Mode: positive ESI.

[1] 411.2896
strong (>30%): 85.0285 [C4H5O2+]
medium (5-30%): 95.0857 [C7H11+] 81.0700 [C6H9+] 60.0812 107.0857 [C8H11+] 109.1012 [C8H13+] 121.1010 [C9H13+] 119.0855 [C9H11+] 133.1013 [C10H13+] 93.0699 [C7H9+] 67.0546 [C5H7+] 135.1174 [C10H15+] 69.0702 [C5H9+] 147.1168 [C11H15+] 79.0544 [C6H7+] 189.1635 [C14H21+] 351.2150 105.0700 [C8H9+] 393.2797 [C27H37O2+ (loss of H2O)] 144.1020 149.1324 [C11H17+] 123.1167 [C9H15+] 159.1170 [C12H15+] 151.1116 [C10H15O+]
weak (<5%): 130.0497 215.1791 145.1012 131.0853 114.0664 183.1161 91.0543 163.1122 55.0548 173.1317 171.1173 187.1478
Annotation?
Composition C27H39O3+; not identified further. A better scan would help confirm this. (p = 0.97). RT = 4.2 min

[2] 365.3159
strong (>30%): 72.0811 [C4H10N+] 347.3059 [C22H39N2O+ (loss of H2O)] 330.2788 [C22H36NO+ (loss of H2O + NH3)] 70.0655 [C4H8N+]
medium (5-30%): 348.3095 331.2822 217.1953 [C16H25+ (loss of C6H16N2O2)] 119.0856 [C9H11+] 105.0699 [C8H9+] 175.1480 [C13H19+ (loss of C9H22N2O2)] 138.1276 [C9H16N+] 133.1012 [C10H13+] 89.1074 [C4H13N2+] 259.2055 91.0543 [C7H7+] 93.0698 [C7H9+] 67.0546 [C5H7+] 126.0915 [C7H12NO+] 81.0700 [C6H9+] 95.0856 [C7H11+] 121.1012 [C9H13+] 161.1327 [C12H17+]
weak (<5%): 85.0285 [C4H5O2+] 107.0852 [C8H11+] 147.1167 [C11H15+] 69.0702 [C5H9+] 171.1168 [C13H15+ (loss of C9H26N2O2)] 241.1951 79.0543 157.1014 55.0547 73.0844 131.0856 98.0600 246.2219 135.1166
What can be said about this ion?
A weak lead: FA 18:3;O amide of putrescine, C22H40N2O2, [M+H]+. (p = 0.81). RT = 4.3 min

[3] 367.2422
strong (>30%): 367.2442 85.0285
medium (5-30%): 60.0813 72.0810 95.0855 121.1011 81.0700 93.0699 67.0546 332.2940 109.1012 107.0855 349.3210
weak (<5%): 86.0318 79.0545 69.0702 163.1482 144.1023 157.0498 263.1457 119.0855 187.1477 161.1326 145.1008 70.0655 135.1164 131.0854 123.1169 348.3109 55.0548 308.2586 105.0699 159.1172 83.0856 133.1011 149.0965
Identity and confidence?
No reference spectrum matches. Candidate ion formulas, none certain: C20H35N2O2S+ 0.12. Fragments with one fitting formula: 121.1011 C9H13+, 109.1012 C8H13+, 107.0855 C8H11+, 95.0855 C7H11+, 93.0699 C7H9+, 85.0285 C4H5O2+, 81.0700 C6H9+, 72.0810 C4H10N+, 67.0546 C5H7+, 60.0813 C3H10N+. Possible markers: 85.0285 (the acylcarnitine marker). RT = 4.3 min

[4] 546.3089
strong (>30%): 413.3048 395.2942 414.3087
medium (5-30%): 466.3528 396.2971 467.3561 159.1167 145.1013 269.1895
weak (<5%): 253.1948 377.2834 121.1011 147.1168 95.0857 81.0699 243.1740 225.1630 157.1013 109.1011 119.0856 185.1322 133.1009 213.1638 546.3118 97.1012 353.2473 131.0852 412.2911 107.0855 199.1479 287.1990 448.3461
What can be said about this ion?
Composition C27H48NO8S+; not identified further. RT = 4.3 min

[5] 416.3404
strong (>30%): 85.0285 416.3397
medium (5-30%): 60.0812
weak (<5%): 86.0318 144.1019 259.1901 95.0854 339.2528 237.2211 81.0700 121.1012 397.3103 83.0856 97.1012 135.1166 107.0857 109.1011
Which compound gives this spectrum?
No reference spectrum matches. No formula scored well. Fragments with one fitting formula: 85.0285 C4H5O2+, 60.0812 C3H10N+. Possible markers: 85.0285 (the acylcarnitine marker). RT = 4.4 min

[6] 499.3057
strong (>30%): 499.3015 [precursor] 95.0856 [C7H11+] 109.1013 [C8H13+] 133.1013 [C10H13+] 121.1011 [C9H13+] 159.1168 [C12H15+] 189.1638 [C14H21+] 119.0857 [C9H11+] 173.1321 [C13H17+] 135.1167 [C10H15+]
medium (5-30%): 162.0548 107.0854 [C8H11+] 145.1011 [C11H13+] 175.1486 [C13H19+] 147.1171 [C11H15+] 81.0702 [C6H9+] 149.1325 [C11H17+] 421.3464 187.1484 [C14H19+] 161.1325 [C12H17+] 93.0698 [C7H9+] 201.1638 [C15H21+] 128.0704 208.0593 207.1743 [C14H23O+] 439.3605 215.1806 219.1748 [C15H23O+] 123.1167 [C9H15+] 131.0853 [C10H11+] 111.0805 [C7H11O+] 163.1484 [C12H19+] 157.1010 [C12H13+] 177.1637 [C13H21+] 203.1796 [C15H23+] 105.0698 [C8H9+]
Annotation?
Best ion formula, uncertain: C28H44NaO6+. This ion alone may not settle the call. (p = 0.63). RT = 4.4 min

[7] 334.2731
strong (>30%): 334.2735 [precursor]
medium (5-30%): 80.0496 [C5H6N+] 317.2590 81.0702 [C6H9+]
weak (<5%): 95.0856 [C7H11+] 109.1009 [C8H13+] 69.0701 [C5H9+] 67.0545 [C5H7+] 107.0854 [C8H11+] 121.1011 [C9H13+] 93.0697 [C7H9+] 119.0855 [C9H11+] 183.1164 [C14H15+ (loss of C7H21NO2)] 133.1008 [C10H13+] 147.1163 [C11H15+ (loss of C10H21NO2)] 315.1936 123.1166 [C9H15+] 55.0547 [C4H7+] 57.0705 [C4H9+] 145.1012 [C11H13+ (loss of C10H23NO2)] 97.1013 [C7H13+] 310.1703 128.0703 [C6H10NO2+] 179.0708 105.0698 [C8H9+] 149.1324 [C11H17+ (loss of C10H19NO2)] 149.0958 [C10H13O+ (loss of C11H23NO)] 83.0855 [C6H11+] 84.0810 [C5H10N+] 309.6680 161.1325 [C12H17+ (loss of C9H19NO2)] 135.1166 [C10H15+ (loss of C11H21NO2)] 271.2046 [C19H27O+ (loss of C2H9NO)] 289.2165 91.0542 71.0861
What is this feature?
[M]+ of C21H36NO2; a weak lead is 16-pyridin-1-ium-1-ylhexadecanoic acid, O=C(O)CCCCCCCCCCCCCCC[n+]1ccccc1 or something close to it. (p = 0.58). RT = 4.4 min.
Structure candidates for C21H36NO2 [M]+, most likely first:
- 16-pyridin-1-ium-1-ylhexadecanoic acid, O=C(O)CCCCCCCCCCCCCCC[n+]1ccccc1: 58%
- not listed: 42%

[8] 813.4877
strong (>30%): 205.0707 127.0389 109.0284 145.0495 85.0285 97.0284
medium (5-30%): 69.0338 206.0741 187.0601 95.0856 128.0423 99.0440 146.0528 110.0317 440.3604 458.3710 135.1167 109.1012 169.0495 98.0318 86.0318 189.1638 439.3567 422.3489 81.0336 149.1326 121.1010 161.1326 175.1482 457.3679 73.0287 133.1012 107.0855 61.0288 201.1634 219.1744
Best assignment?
Best ion formula, uncertain: C43H71O14+. What was isolated is the M+2 isotope of that ion. (p = 0.54). RT = 4.4 min

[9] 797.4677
strong (>30%): 141.0181 [C6H5O4+] 423.3620 [C30H47O+] 441.3726 [C30H49O2+] 203.1794 [C15H23+] 95.0855 [C7H11+] 109.1012 [C8H13+] 85.0285 [C4H5O2+]
medium (5-30%): 163.0601 [C6H11O5+] 149.1325 [C11H17+] 217.1952 [C16H25+] 163.1481 [C12H19+] 177.1637 [C13H21+] 161.1324 [C12H17+] 135.1167 [C10H15+] 189.1635 [C14H21+] 145.0495 [C6H9O4+] 424.3655 175.1480 [C13H19+] 121.1012 [C9H13+] 159.0288 [C6H7O5+] 215.1795 [C16H23+] 201.1636 [C15H21+] 91.0390 [C3H7O3+] 97.0284 [C5H5O2+] 107.0855 [C8H11+] 133.1011 [C10H13+] 147.1167 [C11H15+] 127.0388 [C6H7O3+] 81.0700 [C6H9+] 229.1951 [C17H25+] 219.1744 [C15H23O+] 247.2054 [C17H27O+] 123.1168 [C9H15+] 442.3760 221.1900 [C15H25O+] 405.3513 [C30H45+]
Best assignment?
[M+H]+ of C42H68O14; a weak lead is Soyasaponin III, CC1(C)CC(O)C2(C)CCC3(C)C(=CCC4C5(C)CCC(OC6OC(C(=O)O)C(O)C(O)C6OC6OC(CO)C(O)C(O)C6O)C(C)(CO)C5CCC43C)C2C1 or something close to it. (p = 0.52). RT = 4.4 min.
Structure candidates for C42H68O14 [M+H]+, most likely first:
- Soyasaponin III, CC1(C)CC(O)C2(C)CCC3(C)C(=CCC4C5(C)CCC(OC6OC(C(=O)O)C(O)C(O)C6OC6OC(CO)C(O)C(O)C6O)C(C)(CO)C5CCC43C)C2C1: 29%
- not listed: 71%

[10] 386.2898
strong (>30%): 386.2901 [precursor] 95.0855 [C7H11+] 109.1012 [C8H13+]
medium (5-30%): 183.1743 [C12H23O+] 83.0857 [C6H11+] 60.0812 [C3H10N+] 165.1638 [C12H21+] 81.0700 [C6H9+] 85.0285 [C4H5O2+] 67.0546 [C5H7+] 123.1168 [C9H15+] 97.1012 [C7H13+] 144.1019 [C7H14NO2+]
weak (<5%): 110.1045 96.0889 327.2162 [C18H31O5+ (loss of C3H9N)] 369.2426 69.0702 [C5H9+] 55.0547 [C4H7+] 145.0493 [C6H9O4+] 184.1778 166.1671 122.0270 311.1994 84.0891
Best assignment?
Likely formula C21H39NO5 ([M+H]+, ion C21H40NO5+). (p = 0.84). RT = 4.4 min

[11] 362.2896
strong (>30%): 173.1173 [C9H17O3+ (loss of C10H23NO2)] 195.1378 [C12H19O2+ (loss of C7H21NO3)] 277.2158 [C18H29O2+ (loss of CH11NO3)] 149.1325 [C11H17+] 125.0961 [C8H13O+] 109.1012 [C8H13+] 81.0700 [C6H9+] 187.1328 [C10H19O3+ (loss of C9H21NO2)] 203.1276 [C10H19O4+ (loss of C9H21NO)] 67.0546 [C5H7+] 93.0699 [C7H9+] 99.0804 [C6H11O+] 155.1067 [C9H15O2+] 97.1012 [C7H13+] 227.1642 71.0858 [C5H11+] 107.0855 [C8H11+] 135.1168 [C10H15+] 177.1273 [C12H17O+ (loss of C7H23NO4)] 83.0856 [C6H11+] 95.0856 [C7H11+] 159.1169 [C12H15+]
medium (5-30%): 133.1011 [C10H13+] 121.1012 [C9H13+] 309.2419 [C19H33O3+ (loss of 2 H2O + NH3)] 213.1483 151.1118 [C10H15O+] 111.0804 [C7H11O+] 79.0544 [C6H7+] 153.0911 [C9H13O2+] 278.2186 69.0702 [C5H9+] 161.1326 [C12H17+] 119.0855 [C9H11+] 55.0547 [C4H7+] 135.0805 [C9H11O+]
What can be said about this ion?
Likely formula C19H36O5 ([M+NH4]+, ion C19H40NO5+). Class: Fatty Acyls. (p = 0.98). RT = 4.5 min

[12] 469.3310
strong (>30%): 327.1158 111.0805 [C7H11O+] 228.0479 95.0855 [C7H11+] 201.1637 [C15H21+] 187.1480 [C14H19+] 159.1169 [C12H15+] 107.0855 [C8H11+] 173.1324 [C13H17+] 119.0855 [C9H11+] 191.1429 [C13H19O+] 145.1012 [C11H13+] 121.1013 [C9H13+] 109.1012 [C8H13+] 161.1326 [C12H17+]
medium (5-30%): 147.1168 [C11H15+] 274.0529 81.0700 [C6H9+] 133.1012 [C10H13+] 163.1481 [C12H19+] 175.1484 [C13H19+] 185.1327 [C14H17+] 423.3267 [C29H43O2+ (loss of CH2O2)] 93.0698 [C7H9+] 189.1637 [C14H21+] 105.0698 [C8H9+] 199.1486 [C15H19+] 256.0432 393.3166 [C28H41O+ (loss of C2H4O3)] 161.0962 [C11H13O+] 253.1947 [C19H25+] 125.0958 [C8H13O+] 171.1168 [C13H15+] 405.3159 [C29H41O+ (loss of CH2O2 + H2O)] 379.2982 [C27H39O+ (loss of C3H6O3)] 135.1168 [C10H15+]
Which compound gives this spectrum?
Composition C30H45O4+; not identified further. Class: Prenol lipids. (p = 1.00). RT = 4.5 min

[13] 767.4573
strong (>30%): 141.0182 [C6H5O4+] 423.3622 [C30H47O+] 203.1795 [C15H23+] 95.0855 [C7H11+] 441.3726 [C30H49O2+] 109.1012 [C8H13+] 163.1482 [C12H19+] 149.1325 [C11H17+] 217.1951 [C16H25+]
medium (5-30%): 177.1637 [C13H21+] 135.1168 [C10H15+] 189.1639 [C14H21+] 161.1325 [C12H17+] 121.1012 [C9H13+] 175.1481 [C13H19+] 201.1637 [C15H21+] 147.1167 [C11H15+] 107.0855 [C8H11+] 215.1796 [C16H23+] 133.1012 [C10H13+] 229.1949 [C17H25+] 424.3661 119.0856 [C9H11+] 123.1168 [C9H15+] 81.0701 [C6H9+] 159.0289 [C6H7O5+] 247.2054 [C17H27O+] 442.3757 221.1901 [C15H25O+] 97.0285 [C5H5O2+] 219.1746 [C15H23O+] 187.1479 [C14H19+] 111.0804 [C7H11O+] 73.0287 [C3H5O2+] 207.1744 [C14H23O+] 191.1794 [C14H23+]
What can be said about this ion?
[M+H]+ of C41H66O13; probably Soyasaponin IV, CC1(C)CC(O)C2(C)CCC3(C)C(=CCC4C5(C)CCC(OC6OC(C(=O)O)C(O)C(O)C6OC6OCC(O)C(O)C6O)C(C)(CO)C5CCC43C)C2C1 or a near isomer. Class: Prenol lipids. (p = 0.89). RT = 4.5 min.
Structure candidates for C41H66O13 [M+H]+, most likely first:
- Soyasaponin IV, CC1(C)CC(O)C2(C)CCC3(C)C(=CCC4C5(C)CCC(OC6OC(C(=O)O)C(O)C(O)C6OC6OCC(O)C(O)C6O)C(C)(CO)C5CCC43C)C2C1: 18%
- not listed: 82%

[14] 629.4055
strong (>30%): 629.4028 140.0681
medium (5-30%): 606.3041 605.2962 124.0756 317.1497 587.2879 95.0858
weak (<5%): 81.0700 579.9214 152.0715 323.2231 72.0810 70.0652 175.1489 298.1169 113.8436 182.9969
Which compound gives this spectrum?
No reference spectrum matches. No formula scored well. Fragments with one fitting formula: 95.0858 C7H11+, 81.0700 C6H9+, 72.0810 C4H10N+, 70.0652 C4H8N+. RT = 4.5 min

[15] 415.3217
strong (>30%): 118.0863
medium (5-30%): 85.0285 [C4H5O2+] 397.3108 [C27H41O2+ (loss of H2O)] 81.0700 [C6H9+] 415.3209 [precursor] 95.0855 [C7H11+] 109.1013 [C8H13+] 107.0853 [C8H11+] 133.1010 [C10H13+] 135.1166 [C10H15+] 159.1169 [C12H15+] 161.1325 [C12H17+] 105.0700 [C8H9+] 145.1013 [C11H13+] 121.1012 [C9H13+] 147.1164 [C11H15+] 375.1186 123.1164 [C9H15+] 187.1476 [C14H19+]
weak (<5%): 151.0754 [C9H11O2+] 125.0959 [C8H13O+] 97.1010 [C7H13+] 398.3143 199.1481 [C15H19+] 162.1126 173.1324 [C13H17+] 83.0857 [C6H11+] 175.1480 227.1791 379.2996 67.0545 131.0856 79.0545 151.1118 60.0813 93.0699
What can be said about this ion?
Composition C27H43O3+; not identified further. Class: Steroids and steroid derivatives. (p = 0.97). RT = 4.5 min

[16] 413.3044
strong (>30%): 85.0285 [C4H5O2+] 271.2264 [C16H31O3+ (loss of C11H10)]
medium (5-30%): 413.3096 [precursor] 60.0812 95.0855 [C7H11+] 81.0700 [C6H9+] 67.0546 [C5H7+] 109.1012 [C8H13+] 272.2298 62.0605 121.1011 [C9H13+] 69.0702 [C5H9+] 145.0495 86.0318 144.1021 93.0698 [C7H9+]
weak (<5%): 71.0857 [C5H11+] 209.1150 107.0854 [C8H11+] 123.1171 [C9H15+] 135.1169 83.0858 97.1012 57.0704 191.1804 333.2394 240.2329 55.0547 395.2931 103.0389 149.1325 57.0340 133.1014 315.2296 119.0855 189.1638
Which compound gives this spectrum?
Best ion formula, uncertain: C27H41O3+. A better scan would help confirm this. (p = 0.90). RT = 4.5 min

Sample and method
Sample origin: Mus musculus
Acquired on: Q Exactive
Study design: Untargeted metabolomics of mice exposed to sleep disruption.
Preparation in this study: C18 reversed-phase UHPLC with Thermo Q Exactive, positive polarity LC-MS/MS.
Treatment: sleep disruption (group not specified)
Strain: C57BL/6N
Method: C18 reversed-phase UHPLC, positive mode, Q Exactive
Data set: ONR MouseStudy
Tags: Sleep disruption
MassIVE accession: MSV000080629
